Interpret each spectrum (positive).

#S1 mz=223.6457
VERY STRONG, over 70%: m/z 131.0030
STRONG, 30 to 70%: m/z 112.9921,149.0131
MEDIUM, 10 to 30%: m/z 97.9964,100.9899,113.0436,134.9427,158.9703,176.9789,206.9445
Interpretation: Formula: undetermined. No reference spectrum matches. Eluted at 7.6 min.

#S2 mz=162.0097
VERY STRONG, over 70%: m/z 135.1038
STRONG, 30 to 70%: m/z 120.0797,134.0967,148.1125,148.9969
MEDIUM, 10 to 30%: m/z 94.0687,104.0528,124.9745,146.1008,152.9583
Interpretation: Formula: undetermined. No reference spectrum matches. Eluted at 7.6 min.

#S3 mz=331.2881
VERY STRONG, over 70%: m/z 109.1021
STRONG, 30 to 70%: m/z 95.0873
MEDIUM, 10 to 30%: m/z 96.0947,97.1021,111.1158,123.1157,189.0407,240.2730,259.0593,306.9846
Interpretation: The ion is C19H39O4+. This scan alone may not settle the call. Some main peaks are unassigned, so the spectrum may be mixed. Eluted at 7.7 min.

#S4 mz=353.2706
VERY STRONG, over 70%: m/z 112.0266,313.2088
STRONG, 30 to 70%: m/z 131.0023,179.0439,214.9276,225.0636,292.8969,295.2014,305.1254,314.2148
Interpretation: Ion formula probably C19H38NaO4+. Another ion of the same compound would help confirm this. Some main peaks are unassigned, so the spectrum may be mixed. Eluted at 7.7 min.

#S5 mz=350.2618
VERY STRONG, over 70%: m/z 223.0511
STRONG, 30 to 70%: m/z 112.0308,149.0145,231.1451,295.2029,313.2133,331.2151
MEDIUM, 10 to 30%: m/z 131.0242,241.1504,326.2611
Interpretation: Formula: undetermined. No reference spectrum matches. Eluted at 7.7 min.

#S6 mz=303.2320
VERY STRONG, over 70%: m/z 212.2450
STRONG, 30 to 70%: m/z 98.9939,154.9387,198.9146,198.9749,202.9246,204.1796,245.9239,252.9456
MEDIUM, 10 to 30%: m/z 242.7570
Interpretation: The ion is C18H32NaO2+. Another ion of the same compound would help confirm this. Some main peaks are unassigned, so the spectrum may be mixed. Eluted at 7.9 min.

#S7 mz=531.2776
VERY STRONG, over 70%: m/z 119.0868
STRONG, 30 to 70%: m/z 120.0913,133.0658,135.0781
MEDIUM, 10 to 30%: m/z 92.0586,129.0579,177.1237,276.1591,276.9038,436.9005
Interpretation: Formula: undetermined. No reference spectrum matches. Eluted at 7.9 min.

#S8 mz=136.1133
VERY STRONG, over 70%: m/z 120.0816 [C8H10N+ (CH4 lost)],121.0896 [C8H11N+•]
STRONG, 30 to 70%: m/z 91.0539 [C7H7+ (C2H7N lost)],118.0644,136.1125 [C9H14N+ (precursor)]
MEDIUM, 10 to 30%: m/z 93.0715,104.0508,106.0666 [C7H8N+ (C2H6 lost)],122.0913,134.1011
Interpretation: The ion is C9H14N+. This scan alone may not settle the call. Eluted at 8.0 min.

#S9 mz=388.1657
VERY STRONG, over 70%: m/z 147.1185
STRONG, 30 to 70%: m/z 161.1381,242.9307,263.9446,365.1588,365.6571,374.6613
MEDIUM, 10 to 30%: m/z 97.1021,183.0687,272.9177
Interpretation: Formula: undetermined. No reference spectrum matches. Eluted at 8.1 min.

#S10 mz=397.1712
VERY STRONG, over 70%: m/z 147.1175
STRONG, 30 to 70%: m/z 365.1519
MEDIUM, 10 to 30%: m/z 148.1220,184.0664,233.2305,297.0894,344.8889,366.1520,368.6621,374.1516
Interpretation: Ion formula probably C23H26ClN2O2+. Eluted at 8.1 min.

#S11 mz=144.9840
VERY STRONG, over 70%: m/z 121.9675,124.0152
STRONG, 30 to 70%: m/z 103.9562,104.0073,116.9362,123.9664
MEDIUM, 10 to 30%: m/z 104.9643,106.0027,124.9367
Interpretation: Reads as inorganic or metal-containing ion. Eluted at 8.1 min.

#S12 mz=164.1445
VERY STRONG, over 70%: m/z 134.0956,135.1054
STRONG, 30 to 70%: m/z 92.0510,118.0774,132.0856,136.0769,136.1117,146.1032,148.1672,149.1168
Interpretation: Ion formula probably C11H18N+. Eluted at 8.2 min.

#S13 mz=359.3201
VERY STRONG, over 70%: m/z 95.0863 [C7H11+],109.1020 [C8H13+]
STRONG, 30 to 70%: m/z 123.1175 [C9H15+]
MEDIUM, 10 to 30%: m/z 96.0897,97.1021 [C7H13+],103.0761 [C5H11O2+],110.1047,111.1167 [C8H15+],127.1509,137.1353
Interpretation: Ion formula probably C21H43O4+. Eluted at 8.4 min.

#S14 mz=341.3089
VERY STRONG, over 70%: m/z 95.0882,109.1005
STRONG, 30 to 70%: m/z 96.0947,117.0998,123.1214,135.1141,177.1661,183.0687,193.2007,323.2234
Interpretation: The ion is C21H41O3+. This scan alone may not settle the call. Some main peaks are unassigned, so the spectrum may be mixed. Eluted at 8.4 min.

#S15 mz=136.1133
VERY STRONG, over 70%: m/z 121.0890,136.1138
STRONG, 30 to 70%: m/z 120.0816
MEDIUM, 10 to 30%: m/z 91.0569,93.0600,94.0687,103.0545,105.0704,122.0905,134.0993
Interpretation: Ion formula probably C9H14N+. This spectrum alone may not be enough to confirm it. Eluted at 8.6 min.

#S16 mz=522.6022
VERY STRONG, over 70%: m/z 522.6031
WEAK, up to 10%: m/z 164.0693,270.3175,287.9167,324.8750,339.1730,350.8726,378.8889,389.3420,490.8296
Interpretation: Ion formula probably C36H76N+. Eluted at 8.8 min.

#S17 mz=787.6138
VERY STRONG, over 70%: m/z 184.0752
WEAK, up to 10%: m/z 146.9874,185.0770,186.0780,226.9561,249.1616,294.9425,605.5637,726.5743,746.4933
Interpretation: Ion formula probably C44H85NO8P+. What was isolated is the M+1 isotope of that ion. Eluted at 9.0 min.

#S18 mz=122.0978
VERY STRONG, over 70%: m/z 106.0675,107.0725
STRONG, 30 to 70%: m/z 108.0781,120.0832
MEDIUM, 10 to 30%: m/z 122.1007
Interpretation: The ion is C8H12N+. This scan alone may not settle the call. Some main peaks are unassigned, so the spectrum may be mixed. Eluted at 9.1 min.

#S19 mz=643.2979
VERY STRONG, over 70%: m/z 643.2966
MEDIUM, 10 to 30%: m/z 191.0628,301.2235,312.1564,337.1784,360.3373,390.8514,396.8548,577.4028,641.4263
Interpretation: The ion is C33H50NaO7P2+. Another ion of the same compound would help confirm this. Eluted at 9.1 min.

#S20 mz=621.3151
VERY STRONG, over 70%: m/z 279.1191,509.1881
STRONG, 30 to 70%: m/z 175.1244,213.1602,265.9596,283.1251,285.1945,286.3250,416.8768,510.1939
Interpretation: The ion is C33H51O7P2+. This scan alone may not settle the call. Eluted at 9.1 min.

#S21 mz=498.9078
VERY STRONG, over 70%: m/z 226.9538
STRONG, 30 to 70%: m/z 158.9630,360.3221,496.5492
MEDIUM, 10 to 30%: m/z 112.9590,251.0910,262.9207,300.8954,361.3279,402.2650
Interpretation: Reads as inorganic or metal-containing ion. Eluted at 9.1 min.

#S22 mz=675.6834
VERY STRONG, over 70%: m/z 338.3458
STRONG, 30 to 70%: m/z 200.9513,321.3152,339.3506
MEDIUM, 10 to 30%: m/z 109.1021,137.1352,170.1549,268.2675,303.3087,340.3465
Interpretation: The ion is C44H87N2O2+. This scan alone may not settle the call. Some main peaks are unassigned, so the spectrum may be mixed. Eluted at 9.2 min.

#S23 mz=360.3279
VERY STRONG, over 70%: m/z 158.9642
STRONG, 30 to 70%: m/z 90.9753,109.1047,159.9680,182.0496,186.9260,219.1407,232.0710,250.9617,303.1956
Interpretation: Ion formula probably C22H43NNaO+. Another ion of the same compound would help confirm this. Some main peaks are unassigned, so the spectrum may be mixed. Eluted at 9.2 min.

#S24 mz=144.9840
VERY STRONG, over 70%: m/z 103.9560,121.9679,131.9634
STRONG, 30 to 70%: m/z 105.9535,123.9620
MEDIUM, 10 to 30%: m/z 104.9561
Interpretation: Reads as inorganic or metal-containing ion. Eluted at 9.2 min.

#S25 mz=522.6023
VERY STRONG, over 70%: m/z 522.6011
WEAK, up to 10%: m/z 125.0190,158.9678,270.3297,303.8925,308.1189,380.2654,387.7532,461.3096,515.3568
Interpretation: Ion formula probably C36H76N+. Eluted at 9.3 min.

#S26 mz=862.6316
VERY STRONG, over 70%: m/z 520.5114 [C34H66NO2+]
STRONG, 30 to 70%: m/z 521.5186
MEDIUM, 10 to 30%: m/z 226.9515,264.2734,502.5069,844.6193 [C46H86NO12+ (H2O lost)]
WEAK, up to 10%: m/z 522.5129,725.5716,726.5565 [C41H76NO9+],845.6245
Interpretation: A weak lead: Hex2Cer 34:1;O2, C46H87NO13, [M+H]+. Eluted at 9.4 min.

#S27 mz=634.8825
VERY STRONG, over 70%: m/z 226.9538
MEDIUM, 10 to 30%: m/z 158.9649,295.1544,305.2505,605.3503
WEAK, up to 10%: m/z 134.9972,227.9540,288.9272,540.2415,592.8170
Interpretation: Reads as inorganic or metal-containing ion. This scan alone may not settle the call. Eluted at 9.4 min.

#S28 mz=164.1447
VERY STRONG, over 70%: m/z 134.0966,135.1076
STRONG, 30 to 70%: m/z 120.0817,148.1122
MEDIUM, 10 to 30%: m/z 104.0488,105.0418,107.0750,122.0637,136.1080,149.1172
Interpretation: The ion is C11H18N+. This scan alone may not settle the call. Eluted at 9.5 min.

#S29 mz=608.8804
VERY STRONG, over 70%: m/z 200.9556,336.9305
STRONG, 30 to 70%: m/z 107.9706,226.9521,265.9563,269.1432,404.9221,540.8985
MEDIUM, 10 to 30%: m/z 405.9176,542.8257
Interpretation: Reads as inorganic or metal-containing ion. Eluted at 9.5 min.

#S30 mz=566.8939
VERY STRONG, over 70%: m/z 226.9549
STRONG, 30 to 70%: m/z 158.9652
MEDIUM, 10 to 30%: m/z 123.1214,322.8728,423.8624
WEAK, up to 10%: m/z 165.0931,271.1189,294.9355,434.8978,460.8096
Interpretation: Reads as inorganic or metal-containing ion. Eluted at 9.6 min.

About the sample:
Organism or sample type: Homo sapiens
MS platform: maXis
Preparation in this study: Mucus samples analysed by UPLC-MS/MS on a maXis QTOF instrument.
Material: sinus mucus
Study: CF sinusitis samples
